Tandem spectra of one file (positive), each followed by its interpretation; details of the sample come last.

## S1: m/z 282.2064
++++ [>50%]:
90.0555 [C3H8NO2+]
+++ [20-50%]:
175.1483 [C13H19+] / 109.1016 [C8H13+] / 95.0861 [C7H11+] / 62.0608 [C2H8NO+]
++ [5-20%]:
264.1940 / 193.1588 [C13H21O+] / 147.1171 [C11H15+] / 133.1013 [C10H13+] / 119.0858 [C9H11+] / 107.0860 [C8H11+] / 93.0705 [C7H9+] / 81.0705 [C6H9+] / 67.0550 [C5H7+]
Result: A weak lead: FA 13:2 amide of alanine, C16H27NO3, [M+H]+. (p = 0.50). Retention 624 s.

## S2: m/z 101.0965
++++ [>50%]:
83.0862 [C6H11+] / 55.0551 [C4H7+]
++ [5-20%]:
101.0965 [precursor] / 59.0499 [C3H7O+]
+ [<5%]:
60.0452 / 57.0707
Result: Likely formula C6H12O ([M+H]+, ion C6H13O+). (p = 0.74). Retention 626 s.

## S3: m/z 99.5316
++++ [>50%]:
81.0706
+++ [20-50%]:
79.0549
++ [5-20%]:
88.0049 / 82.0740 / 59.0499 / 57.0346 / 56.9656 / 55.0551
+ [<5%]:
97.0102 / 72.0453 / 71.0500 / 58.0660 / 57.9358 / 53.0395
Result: Formula: undetermined. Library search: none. Retention 625 s.

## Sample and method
Organism: Caenorhabditis elegans
MS platform: Q Exactive HF
Study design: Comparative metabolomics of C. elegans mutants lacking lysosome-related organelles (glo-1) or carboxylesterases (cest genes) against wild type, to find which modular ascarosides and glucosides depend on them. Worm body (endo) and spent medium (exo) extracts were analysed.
Method: MS2 acquisition: top5
Genotype: glo-1 null mutant
Material: spent medium (exo-metabolome)
Title: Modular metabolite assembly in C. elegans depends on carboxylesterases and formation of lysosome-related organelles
